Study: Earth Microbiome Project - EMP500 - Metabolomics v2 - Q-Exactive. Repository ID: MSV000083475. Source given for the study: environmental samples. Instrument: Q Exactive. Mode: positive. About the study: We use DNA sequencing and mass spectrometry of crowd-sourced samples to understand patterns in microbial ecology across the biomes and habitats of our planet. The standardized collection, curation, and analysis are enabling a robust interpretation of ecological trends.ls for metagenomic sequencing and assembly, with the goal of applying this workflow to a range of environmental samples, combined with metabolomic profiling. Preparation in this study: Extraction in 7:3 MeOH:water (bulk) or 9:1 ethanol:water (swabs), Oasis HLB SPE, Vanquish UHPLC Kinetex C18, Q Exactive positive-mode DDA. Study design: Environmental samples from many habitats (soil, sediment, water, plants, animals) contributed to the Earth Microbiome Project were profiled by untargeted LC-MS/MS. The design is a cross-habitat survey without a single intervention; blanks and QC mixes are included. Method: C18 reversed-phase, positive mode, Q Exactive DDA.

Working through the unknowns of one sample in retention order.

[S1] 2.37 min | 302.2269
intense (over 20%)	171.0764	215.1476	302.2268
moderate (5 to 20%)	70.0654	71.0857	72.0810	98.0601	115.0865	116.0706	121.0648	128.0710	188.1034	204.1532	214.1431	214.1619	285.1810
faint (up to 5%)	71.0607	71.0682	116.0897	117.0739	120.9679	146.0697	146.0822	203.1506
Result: Likely formula C14H28N4O3 ([M+H]+, ion C14H29N4O3+). The selected precursor is its M+1 isotope peak. (p = 0.90)

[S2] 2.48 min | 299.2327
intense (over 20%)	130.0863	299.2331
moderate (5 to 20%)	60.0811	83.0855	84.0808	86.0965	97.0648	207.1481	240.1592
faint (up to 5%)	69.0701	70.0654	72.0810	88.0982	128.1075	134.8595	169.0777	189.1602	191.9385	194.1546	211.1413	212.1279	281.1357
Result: Ion formula probably C16H31N2O3+. (p = 0.72).
Fragment ions: 299.2331: precursor; 240.1592: C13H22NO3+ loss of C3H9N; 212.1279: C11H18NO3+ loss of C5H13N; 194.1546: C12H20NO+; 189.1602: C9H21N2O2+; 130.0863: C6H12NO2+; 128.1075: C7H14NO+; 97.0648: C6H9O+; 86.0965: C5H12N+; 84.0808: C5H10N+; 83.0855: C6H11+; 72.0810: C4H10N+; 70.0654: C4H8N+; 69.0701: C5H9+; 60.0811: C3H10N+

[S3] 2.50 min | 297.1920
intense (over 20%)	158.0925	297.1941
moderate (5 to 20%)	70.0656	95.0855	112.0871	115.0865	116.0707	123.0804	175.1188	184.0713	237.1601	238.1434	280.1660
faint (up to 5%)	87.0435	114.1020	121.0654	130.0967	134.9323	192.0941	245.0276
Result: Precursor loses NH3 to 280.1660. Low-mass fragments fit 158.0925 C6H12N3O2+, 123.0804 C8H11O+, 116.0707 C5H10NO2+, 115.0865 C5H11N2O+, 114.1020 C5H12N3+, 112.0871 C5H10N3+, 95.0855 C7H11+, 87.0435 C4H7O2+, 70.0656 C4H8N+. No formula scored well. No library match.

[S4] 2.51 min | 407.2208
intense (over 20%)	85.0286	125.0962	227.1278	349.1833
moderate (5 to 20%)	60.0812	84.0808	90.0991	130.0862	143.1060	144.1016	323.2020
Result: Likely formula C18H34N2O6S ([M+H]+, ion C18H35N2O6S+). (p = 0.88).
Fragment ions: 227.1278: C12H19O4+; 144.1016: C7H14NO2+; 143.1060: C8H15O2+; 130.0862: C6H12NO2+; 125.0962: C8H13O+; 85.0286: C4H5O2+; 84.0808: C5H10N+; 60.0812: C3H10N+
Possible structures for C18H34N2O6S [M+H]+ (probability): 0.19 CCCCCC(CC(=O)OC(CC(=O)[O-])C[N+](C)(C)C)SCC(N)C(=O)O (in silico); 0.81 something else

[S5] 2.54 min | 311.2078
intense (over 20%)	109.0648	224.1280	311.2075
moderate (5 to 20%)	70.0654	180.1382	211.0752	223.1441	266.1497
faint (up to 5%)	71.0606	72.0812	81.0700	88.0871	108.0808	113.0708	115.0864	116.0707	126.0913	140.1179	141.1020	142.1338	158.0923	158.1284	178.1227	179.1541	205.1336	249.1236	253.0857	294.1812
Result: Ion formula probably C15H27N4O3+. (p = 0.77).
Fragment ions: 311.2075: precursor; 294.1812: C15H24N3O3+ loss of NH3; 266.1497: C13H20N3O3+ loss of C2H7N; 224.1280: C12H18NO3+ loss of C3H9N3; 223.1441: C12H19N2O2+ loss of C3H8N2O; 205.1336: C12H17N2O+; 180.1382: C11H18NO+; 158.1284: C7H16N3O+; 158.0923: C6H12N3O2+; 142.1338: C7H16N3+; 141.1020: C7H13N2O+; 115.0864: C5H11N2O+; 113.0708: C5H9N2O+; 109.0648: C7H9O+; 81.0700: C6H9+; 71.0606: C3H7N2+; 70.0654: C4H8N+

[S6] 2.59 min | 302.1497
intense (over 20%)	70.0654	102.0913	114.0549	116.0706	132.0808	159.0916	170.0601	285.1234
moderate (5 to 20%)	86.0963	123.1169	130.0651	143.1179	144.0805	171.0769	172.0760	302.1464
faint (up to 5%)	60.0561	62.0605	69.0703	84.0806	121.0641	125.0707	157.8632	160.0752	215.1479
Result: Likely trp-pro, NC(Cc1c[nH]c2ccccc12)C(=O)N1CCCC1C(=O)O or a close isomer (C16H19N3O3, [M+H]+). Likely class: Carboxylic acids and derivatives. (p = 0.77).
Fragment ions: 302.1464: precursor; 285.1234: C16H17N2O3+ loss of NH3; 172.0760: C11H10NO+; 171.0769: C7H11N2O3+; 170.0601: C11H8NO+; 159.0916: C10H11N2+; 144.0805: C10H10N+; 143.1179: C7H15N2O+; 132.0808: C9H10N+; 130.0651: C9H8N+; 123.1169: C9H15+; 116.0706: C5H10NO2+; 114.0549: C5H8NO2+; 102.0913: C5H12NO+; 86.0963: C5H12N+; 84.0806: C5H10N+; 70.0654: C4H8N+; 69.0703: C5H9+
Possible structures for C16H19N3O3 [M+H]+ (probability): 0.77 trp-pro, NC(Cc1c[nH]c2ccccc12)C(=O)N1CCCC1C(=O)O; 0.23 something else

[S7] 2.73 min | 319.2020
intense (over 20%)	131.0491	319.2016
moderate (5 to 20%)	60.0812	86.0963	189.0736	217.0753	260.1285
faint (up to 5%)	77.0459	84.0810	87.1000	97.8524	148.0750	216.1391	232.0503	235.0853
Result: Ranked ion formulas (unconfirmed): C18H27N2O3+ (52% of fragment height). Top candidate: [M+H]+ of C18H26N2O3. Assuming C18H27N2O3+: fragments: 260.1285 C15H18NO3+, 216.1391 C14H18NO+, 131.0491 C9H7O+, 86.0963 C5H12N+, 84.0810 C5H10N+, 60.0812 C3H10N+. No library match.

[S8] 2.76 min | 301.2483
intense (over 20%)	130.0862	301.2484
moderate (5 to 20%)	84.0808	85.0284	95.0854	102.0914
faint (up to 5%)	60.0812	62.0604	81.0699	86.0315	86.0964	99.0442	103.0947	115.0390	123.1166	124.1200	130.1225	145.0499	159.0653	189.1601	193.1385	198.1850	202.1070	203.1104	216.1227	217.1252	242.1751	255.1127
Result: Likely formula C16H32N2O3 ([M+H]+, ion C16H33N2O3+). Likely class: Carboxylic acids and derivatives. (p = 0.78).
Fragment ions: 301.2484: precursor; 242.1751: C13H24NO3+ loss of C3H9N; 198.1850: C12H24NO+; 189.1601: C9H21N2O2+; 130.1225: C7H16NO+; 130.0862: C6H12NO2+; 123.1166: C9H15+; 115.0390: C5H7O3+; 102.0914: C5H12NO+; 99.0442: C5H7O2+; 95.0854: C7H11+; 86.0964: C5H12N+; 85.0284: C4H5O2+; 84.0808: C5H10N+; 81.0699: C6H9+; 62.0604: C2H8NO+; 60.0812: C3H10N+
Possible structures for C16H32N2O3 [M+H]+ (probability): 0.10 Lys-C10:0, CCCCCCCCCC(=O)NC(CCCCN)C(=O)O; 0.04 C10:0 N-Acyl Lysine, CCCCCCCCCC(=O)NCCCCC(N)C(=O)O; 0.86 something else
